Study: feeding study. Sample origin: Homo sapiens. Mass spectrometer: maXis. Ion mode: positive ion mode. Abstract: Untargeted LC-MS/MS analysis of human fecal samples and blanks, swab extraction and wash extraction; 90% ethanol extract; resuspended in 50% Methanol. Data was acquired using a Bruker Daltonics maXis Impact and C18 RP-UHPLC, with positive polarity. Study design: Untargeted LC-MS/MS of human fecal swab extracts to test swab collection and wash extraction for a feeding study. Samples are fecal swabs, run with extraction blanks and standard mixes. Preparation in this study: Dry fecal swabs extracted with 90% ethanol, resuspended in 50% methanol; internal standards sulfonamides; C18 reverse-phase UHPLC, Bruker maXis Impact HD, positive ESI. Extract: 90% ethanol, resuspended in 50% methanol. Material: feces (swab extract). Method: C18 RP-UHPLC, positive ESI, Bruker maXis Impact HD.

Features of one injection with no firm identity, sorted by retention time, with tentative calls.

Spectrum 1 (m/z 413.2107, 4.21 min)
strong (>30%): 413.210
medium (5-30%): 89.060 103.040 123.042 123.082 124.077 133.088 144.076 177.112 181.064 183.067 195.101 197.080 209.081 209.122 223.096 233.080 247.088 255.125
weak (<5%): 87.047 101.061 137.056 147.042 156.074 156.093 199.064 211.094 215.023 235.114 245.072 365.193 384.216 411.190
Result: Small ions: 103.040 C4H7O3+, 89.060 C4H9O2+. No confident formula. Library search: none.

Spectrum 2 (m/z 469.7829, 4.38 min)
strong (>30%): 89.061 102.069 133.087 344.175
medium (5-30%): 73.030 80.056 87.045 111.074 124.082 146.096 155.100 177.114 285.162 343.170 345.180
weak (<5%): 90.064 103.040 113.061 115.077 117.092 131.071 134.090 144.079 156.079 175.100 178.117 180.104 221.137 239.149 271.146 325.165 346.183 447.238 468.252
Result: Small ions: 89.061 C4H9O2+, 87.045 C4H7O2+, 73.030 C3H5O2+. No confident formula. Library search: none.

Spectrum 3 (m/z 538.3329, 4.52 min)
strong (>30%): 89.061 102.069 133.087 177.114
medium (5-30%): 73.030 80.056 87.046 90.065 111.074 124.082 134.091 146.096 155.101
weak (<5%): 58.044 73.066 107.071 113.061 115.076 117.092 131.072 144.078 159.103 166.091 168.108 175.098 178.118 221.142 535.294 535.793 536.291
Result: Small ions: 89.061 C4H9O2+, 87.046 C4H7O2+, 73.030 C3H5O2+. No confident formula. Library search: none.

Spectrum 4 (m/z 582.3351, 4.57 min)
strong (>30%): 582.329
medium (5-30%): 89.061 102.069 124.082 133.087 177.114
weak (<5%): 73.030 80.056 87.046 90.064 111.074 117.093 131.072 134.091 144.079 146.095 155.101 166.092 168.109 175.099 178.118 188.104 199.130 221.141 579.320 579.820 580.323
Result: Small ions: 89.061 C4H9O2+, 87.046 C4H7O2+, 73.030 C3H5O2+. No confident formula. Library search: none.

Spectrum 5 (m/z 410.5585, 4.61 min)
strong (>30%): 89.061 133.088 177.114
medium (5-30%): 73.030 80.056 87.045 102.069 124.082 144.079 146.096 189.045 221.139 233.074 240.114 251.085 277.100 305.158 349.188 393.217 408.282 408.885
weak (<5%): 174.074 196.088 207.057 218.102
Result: Small ions: 89.061 C4H9O2+, 87.045 C4H7O2+, 73.030 C3H5O2+. No confident formula. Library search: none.

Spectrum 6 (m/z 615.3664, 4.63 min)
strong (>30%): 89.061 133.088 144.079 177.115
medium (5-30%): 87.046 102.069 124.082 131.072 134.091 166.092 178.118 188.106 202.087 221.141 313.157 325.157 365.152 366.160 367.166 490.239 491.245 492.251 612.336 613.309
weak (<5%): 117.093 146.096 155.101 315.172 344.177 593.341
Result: Small ions: 89.061 C4H9O2+, 87.046 C4H7O2+. No confident formula. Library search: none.

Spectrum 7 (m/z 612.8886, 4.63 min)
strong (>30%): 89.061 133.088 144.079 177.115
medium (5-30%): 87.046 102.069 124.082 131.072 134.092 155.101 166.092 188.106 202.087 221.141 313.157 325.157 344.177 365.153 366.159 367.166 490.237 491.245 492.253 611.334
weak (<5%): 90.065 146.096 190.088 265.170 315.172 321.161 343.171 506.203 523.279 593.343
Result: Small ions: 89.061 C4H9O2+, 87.046 C4H7O2+. No confident formula. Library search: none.

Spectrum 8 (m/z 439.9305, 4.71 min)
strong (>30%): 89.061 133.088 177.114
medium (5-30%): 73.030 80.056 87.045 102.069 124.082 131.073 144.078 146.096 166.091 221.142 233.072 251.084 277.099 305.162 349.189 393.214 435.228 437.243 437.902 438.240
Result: Small ions: 89.061 C4H9O2+, 87.045 C4H7O2+, 73.030 C3H5O2+. No confident formula. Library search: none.

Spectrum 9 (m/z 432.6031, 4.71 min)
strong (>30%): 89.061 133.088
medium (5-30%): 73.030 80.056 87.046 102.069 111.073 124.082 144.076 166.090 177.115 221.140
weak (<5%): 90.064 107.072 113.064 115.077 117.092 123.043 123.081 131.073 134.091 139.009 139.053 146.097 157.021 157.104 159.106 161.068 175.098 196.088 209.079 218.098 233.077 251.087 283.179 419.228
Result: Small ions: 89.061 C4H9O2+, 87.046 C4H7O2+, 73.030 C3H5O2+. No confident formula. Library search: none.

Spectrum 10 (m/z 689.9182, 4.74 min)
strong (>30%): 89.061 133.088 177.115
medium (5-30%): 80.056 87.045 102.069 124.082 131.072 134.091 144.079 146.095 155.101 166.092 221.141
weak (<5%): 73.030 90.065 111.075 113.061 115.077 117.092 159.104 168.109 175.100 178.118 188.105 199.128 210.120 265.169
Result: Small ions: 89.061 C4H9O2+, 87.045 C4H7O2+. No confident formula. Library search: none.

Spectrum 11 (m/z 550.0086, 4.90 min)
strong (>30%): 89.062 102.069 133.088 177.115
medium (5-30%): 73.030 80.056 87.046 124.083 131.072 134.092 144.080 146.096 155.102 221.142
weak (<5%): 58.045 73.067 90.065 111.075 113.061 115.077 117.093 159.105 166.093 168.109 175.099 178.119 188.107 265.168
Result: Small ions: 89.062 C4H9O2+, 87.046 C4H7O2+, 73.030 C3H5O2+. No confident formula. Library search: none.

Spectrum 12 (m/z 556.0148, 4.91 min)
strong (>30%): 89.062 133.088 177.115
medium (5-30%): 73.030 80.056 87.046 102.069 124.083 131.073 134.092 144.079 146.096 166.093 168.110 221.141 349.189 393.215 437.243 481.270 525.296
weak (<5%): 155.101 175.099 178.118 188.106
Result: Small ions: 89.062 C4H9O2+, 87.046 C4H7O2+, 73.030 C3H5O2+. No confident formula. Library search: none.

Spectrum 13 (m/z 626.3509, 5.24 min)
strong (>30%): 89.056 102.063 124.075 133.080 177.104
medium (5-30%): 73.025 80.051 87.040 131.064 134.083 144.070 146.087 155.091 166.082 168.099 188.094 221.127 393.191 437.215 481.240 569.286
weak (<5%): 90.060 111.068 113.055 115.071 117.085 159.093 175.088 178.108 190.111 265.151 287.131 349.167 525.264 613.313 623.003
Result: Ion formula probably C32H52NO11+. This scan alone may not settle the call. Much of the strong signal is not assigned to this ion.

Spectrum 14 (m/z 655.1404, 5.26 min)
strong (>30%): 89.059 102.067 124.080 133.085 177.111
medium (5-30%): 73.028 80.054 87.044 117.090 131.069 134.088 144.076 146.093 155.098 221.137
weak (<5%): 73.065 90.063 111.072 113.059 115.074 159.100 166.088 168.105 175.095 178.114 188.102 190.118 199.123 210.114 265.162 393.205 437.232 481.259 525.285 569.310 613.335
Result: Small ions: 89.059 C4H9O2+, 87.044 C4H7O2+, 73.028 C3H5O2+. No confident formula. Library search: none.

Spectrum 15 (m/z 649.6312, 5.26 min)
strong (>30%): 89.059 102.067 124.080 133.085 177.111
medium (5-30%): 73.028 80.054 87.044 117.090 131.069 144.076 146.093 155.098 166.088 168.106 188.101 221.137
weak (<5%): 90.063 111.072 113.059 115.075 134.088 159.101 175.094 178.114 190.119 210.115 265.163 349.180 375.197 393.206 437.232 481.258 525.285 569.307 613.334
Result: Small ions: 144.076 C5H10N3O2+, 89.059 C4H9O2+, 87.044 C4H7O2+, 73.028 C3H5O2+. No confident formula. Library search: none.

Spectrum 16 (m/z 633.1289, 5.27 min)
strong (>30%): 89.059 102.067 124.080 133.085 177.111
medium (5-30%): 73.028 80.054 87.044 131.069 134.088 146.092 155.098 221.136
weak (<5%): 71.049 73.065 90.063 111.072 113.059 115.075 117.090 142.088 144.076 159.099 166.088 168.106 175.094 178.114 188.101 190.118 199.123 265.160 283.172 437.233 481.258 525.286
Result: Small ions: 89.059 C4H9O2+, 87.044 C4H7O2+, 73.028 C3H5O2+. No confident formula. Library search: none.
